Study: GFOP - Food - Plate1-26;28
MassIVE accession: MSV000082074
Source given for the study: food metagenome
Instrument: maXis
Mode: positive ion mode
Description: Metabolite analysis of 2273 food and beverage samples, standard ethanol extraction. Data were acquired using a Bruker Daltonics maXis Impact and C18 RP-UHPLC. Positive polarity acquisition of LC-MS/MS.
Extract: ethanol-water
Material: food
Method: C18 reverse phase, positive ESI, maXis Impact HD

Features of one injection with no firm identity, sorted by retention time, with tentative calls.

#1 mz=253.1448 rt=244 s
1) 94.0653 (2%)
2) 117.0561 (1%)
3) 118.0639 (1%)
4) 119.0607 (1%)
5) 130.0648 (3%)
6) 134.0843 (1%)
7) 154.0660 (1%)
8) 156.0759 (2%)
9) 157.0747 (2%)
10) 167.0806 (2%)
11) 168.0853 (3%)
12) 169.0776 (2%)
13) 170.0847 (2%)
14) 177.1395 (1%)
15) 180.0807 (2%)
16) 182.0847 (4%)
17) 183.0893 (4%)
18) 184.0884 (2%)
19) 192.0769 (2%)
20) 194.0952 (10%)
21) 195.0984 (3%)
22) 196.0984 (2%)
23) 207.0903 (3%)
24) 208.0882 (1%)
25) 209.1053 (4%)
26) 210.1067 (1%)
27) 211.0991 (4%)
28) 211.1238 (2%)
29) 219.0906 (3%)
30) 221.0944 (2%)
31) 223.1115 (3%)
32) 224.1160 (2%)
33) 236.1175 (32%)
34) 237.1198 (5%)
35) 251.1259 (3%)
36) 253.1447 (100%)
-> Precursor loses NH3 to 236.1175. Small ions: 130.0648 C9H8N+, 94.0653 C6H8N+.

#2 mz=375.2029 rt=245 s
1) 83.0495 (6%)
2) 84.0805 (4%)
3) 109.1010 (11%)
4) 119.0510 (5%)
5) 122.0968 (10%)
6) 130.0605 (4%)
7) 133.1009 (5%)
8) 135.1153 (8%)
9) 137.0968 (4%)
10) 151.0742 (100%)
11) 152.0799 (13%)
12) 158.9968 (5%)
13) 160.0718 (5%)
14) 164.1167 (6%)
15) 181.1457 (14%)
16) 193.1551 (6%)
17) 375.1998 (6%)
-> Best ion formula, uncertain: C19H27N4O4+. Estimated probability 0.56.
Annotated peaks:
  375.1998 precursor
  193.1551 C8H21N2O3+
  181.1457 C9H17N4+
  160.0718 C5H10N3O3+
  151.0742 C7H9N3O+•
  137.0968 C9H13O+
  133.1009 C10H13+
  130.0605 C4H8N3O2+
  122.0968 C8H12N+
  109.1010 C8H13+
  84.0805 C5H10N+
  83.0495 C5H7O+

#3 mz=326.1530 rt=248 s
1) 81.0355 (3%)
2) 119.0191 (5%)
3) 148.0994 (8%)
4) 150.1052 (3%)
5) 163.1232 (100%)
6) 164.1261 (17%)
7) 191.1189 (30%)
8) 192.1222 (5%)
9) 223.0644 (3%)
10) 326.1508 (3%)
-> C15H24N3O3S+; most likely C15H23N3O3S as [M+H]+. No structure assigned. Estimated probability 0.86.
Annotated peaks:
  326.1508 precursor
  191.1189 C11H15N2O+
  163.1232 C10H15N2+

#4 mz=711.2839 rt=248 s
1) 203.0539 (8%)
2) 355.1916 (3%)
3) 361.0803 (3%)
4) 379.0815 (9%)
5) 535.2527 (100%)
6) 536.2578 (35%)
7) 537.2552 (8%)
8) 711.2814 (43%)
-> C32H48NaO16+; most likely C32H48O16 as [M+Na]+. No structure assigned. Estimated probability 0.78.
Annotated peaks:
  711.2814 precursor
  535.2527 C26H40NaO10+
  379.0815 C21H15O7+

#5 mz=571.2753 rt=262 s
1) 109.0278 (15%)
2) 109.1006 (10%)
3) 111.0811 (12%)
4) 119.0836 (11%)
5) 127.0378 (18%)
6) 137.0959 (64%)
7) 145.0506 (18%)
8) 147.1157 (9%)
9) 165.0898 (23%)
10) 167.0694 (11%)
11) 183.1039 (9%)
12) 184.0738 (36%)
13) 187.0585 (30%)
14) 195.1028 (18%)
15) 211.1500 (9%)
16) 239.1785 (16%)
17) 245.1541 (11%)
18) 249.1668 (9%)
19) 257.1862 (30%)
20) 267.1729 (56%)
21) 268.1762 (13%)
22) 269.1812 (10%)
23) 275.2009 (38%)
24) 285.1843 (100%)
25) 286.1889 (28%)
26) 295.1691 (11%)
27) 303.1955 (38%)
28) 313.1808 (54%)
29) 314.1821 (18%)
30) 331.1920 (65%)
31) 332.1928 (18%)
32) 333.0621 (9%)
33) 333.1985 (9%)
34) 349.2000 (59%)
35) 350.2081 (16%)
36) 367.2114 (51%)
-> Small ions: 145.0506 C7H5N4+, 137.0959 C9H13O+, 111.0811 C7H11O+, 109.1006 C8H13+.

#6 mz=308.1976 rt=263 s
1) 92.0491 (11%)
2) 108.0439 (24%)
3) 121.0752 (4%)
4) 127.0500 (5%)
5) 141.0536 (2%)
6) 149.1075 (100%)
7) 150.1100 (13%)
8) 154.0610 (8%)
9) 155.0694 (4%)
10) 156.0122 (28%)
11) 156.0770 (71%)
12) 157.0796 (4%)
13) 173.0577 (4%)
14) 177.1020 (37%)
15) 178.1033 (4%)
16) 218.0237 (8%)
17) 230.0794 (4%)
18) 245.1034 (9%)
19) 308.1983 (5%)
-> Small ions: 156.0770 C6H10N3O2+, 154.0610 C6H8N3O2+, 149.1075 C9H13N2+, 92.0491 C6H6N+. Candidate ion formulas, none certain: C16H26N3O3+ (score 0.14, explains 64%).

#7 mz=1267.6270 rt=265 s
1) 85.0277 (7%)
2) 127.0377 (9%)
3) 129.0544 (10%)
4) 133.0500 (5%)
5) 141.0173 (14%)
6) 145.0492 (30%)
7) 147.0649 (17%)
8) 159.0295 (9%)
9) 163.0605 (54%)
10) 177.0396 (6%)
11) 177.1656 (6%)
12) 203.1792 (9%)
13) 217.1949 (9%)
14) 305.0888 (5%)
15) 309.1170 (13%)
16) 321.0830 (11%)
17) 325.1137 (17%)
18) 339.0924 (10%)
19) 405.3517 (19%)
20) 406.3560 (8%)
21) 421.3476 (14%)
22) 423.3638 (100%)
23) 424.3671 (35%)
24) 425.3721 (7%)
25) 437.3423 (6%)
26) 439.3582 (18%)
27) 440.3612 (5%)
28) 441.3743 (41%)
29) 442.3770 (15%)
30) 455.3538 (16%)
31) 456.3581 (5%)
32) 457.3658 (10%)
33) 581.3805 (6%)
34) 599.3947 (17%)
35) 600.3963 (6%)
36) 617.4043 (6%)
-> Tentatively CC1OC(OC2C(OC3C(OC4CCC5(C)C(CCC6(C)C5CC=C5C7CC(C)(C)CC(OC8OC(CO)C(O)C(O)C8OC8OC(CO)C(O)C(O)C8O)C7(C)CCC56C)C4(C)CO)OC(C(=O)O)C(O)C3O)OC(CO)C(O)C2O)C(O)C(O)C1O or a related isomer (C60H98O28, [M+H]+). Estimated probability 0.51.
Annotated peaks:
  457.3658 C30H49O3+
  455.3538 C30H47O3+
  441.3743 C30H49O2+
  439.3582 C30H47O2+
  437.3423 C30H45O2+
  423.3638 C30H47O+
  421.3476 C30H45O+
  405.3517 C30H45+
  339.0924 C12H19O11+
  325.1137 C12H21O10+
  321.0830 C12H17O10+
  309.1170 C12H21O9+
  217.1949 C16H25+
  203.1792 C15H23+
  177.0396 C6H9O6+
  163.0605 C6H11O5+
  159.0295 C6H7O5+
  147.0649 C6H11O4+
  145.0492 C6H9O4+
  141.0173 C6H5O4+
  133.0500 C5H9O4+
  129.0544 C6H9O3+
  85.0277 C4H5O2+

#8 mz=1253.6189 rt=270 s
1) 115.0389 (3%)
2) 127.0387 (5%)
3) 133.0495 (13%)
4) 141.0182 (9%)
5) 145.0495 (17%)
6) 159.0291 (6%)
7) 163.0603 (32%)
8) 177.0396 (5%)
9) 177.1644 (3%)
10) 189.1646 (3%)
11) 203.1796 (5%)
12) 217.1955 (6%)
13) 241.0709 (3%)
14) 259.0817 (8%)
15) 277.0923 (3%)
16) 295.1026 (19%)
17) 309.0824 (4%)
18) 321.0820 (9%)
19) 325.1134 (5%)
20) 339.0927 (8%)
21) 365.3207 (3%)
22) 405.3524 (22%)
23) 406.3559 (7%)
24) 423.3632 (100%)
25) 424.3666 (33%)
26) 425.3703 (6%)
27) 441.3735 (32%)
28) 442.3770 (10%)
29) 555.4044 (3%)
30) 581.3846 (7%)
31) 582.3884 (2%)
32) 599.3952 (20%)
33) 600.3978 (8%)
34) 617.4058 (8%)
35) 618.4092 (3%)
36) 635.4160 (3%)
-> Tentatively CC1(C)CC(OC2OCC(O)C(O)C2OC2OC(CO)C(O)C(O)C2O)C2(C)CCC3(C)C(=CCC4C5(C)CCC(OC6OC(C(=O)O)C(O)C(O)C6OC6OC(CO)C(O)C(O)C6OC6OC(CO)C(O)C(O)C6O)C(C)(CO)C5CCC43C)C2C1 or a related isomer (C59H96O28, [M+H]+). Estimated probability 0.51.
Annotated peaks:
  441.3735 C30H49O2+
  423.3632 C30H47O+
  405.3524 C30H45+
  339.0927 C12H19O11+
  325.1134 C12H21O10+
  321.0820 C12H17O10+
  295.1026 C11H19O9+
  259.0817 C11H15O7+
  217.1955 C16H25+
  203.1796 C15H23+
  177.0396 C6H9O6+
  163.0603 C6H11O5+
  159.0291 C6H7O5+
  145.0495 C6H9O4+
  141.0182 C6H5O4+
  133.0495 C5H9O4+
  127.0387 C6H7O3+
